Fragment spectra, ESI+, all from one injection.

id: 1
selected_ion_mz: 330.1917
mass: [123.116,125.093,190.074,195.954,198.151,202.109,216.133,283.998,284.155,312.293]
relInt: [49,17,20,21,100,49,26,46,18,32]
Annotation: Losses from the precursor: C5H8O4 to 198.151. No formula scored well. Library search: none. Retention time: 16.1 min.

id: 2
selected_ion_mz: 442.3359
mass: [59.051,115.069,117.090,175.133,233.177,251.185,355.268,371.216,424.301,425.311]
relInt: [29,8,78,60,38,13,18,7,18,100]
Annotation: Likely PPG (7), CC(O)COC(C)COC(C)COC(C)COC(C)COC(C)COC(C)CO or a close isomer (C21H44O8, [M+NH4]+). Class: Organooxygen compounds. Retention time: 16.2 min.
Annotated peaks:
117.090 C6H13O2+
175.133 C9H19O3+
233.177 C12H25O4+
251.185 C12H27O5+ (C9H21NO3 lost)
425.311 C21H45O8+ (NH3 lost)
Ranked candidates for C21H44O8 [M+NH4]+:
PPG (7), CC(O)COC(C)COC(C)COC(C)COC(C)COC(C)COC(C)CO (0.40)
CC(O)COCC(C)OCC(C)OCC(C)OCC(C)OCC(C)OCC(C)O (0.07)
OCCCOCCCOCCCOCCCOCCCOCCCOCCCO (0.06)
none of these (0.47)

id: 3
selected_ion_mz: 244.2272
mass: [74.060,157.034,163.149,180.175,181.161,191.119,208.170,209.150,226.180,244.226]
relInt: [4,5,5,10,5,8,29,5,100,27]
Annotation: Tentative composition C14H30NO2+. Some main peaks are unassigned, so the spectrum may be mixed. Retention time: 16.2 min.

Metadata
Organism or sample type: Aspergillus sydowii
Mass spectrometer: TripleTOF 5600
Preparation in this study: Cell-free supernatant lyophilized, extracted with cold acetone, resuspended in water:acetonitrile 95:5. Phenyl-Hexyl nanoLC, TripleTOF 5600+ ESI positive, data-dependent acquisition.
Sample: material: culture supernatant; time: 4 days; method: TripleTOF 5600+ positive, Phenyl-Hexyl nanoLC; strain: EXF-12860; treatment: 1 M NaCl (optimal)
Title: Untargeted Metabolomics of cell-free extracts from Aspergillus sydowii grown under low- and high-salt conditions
Keywords: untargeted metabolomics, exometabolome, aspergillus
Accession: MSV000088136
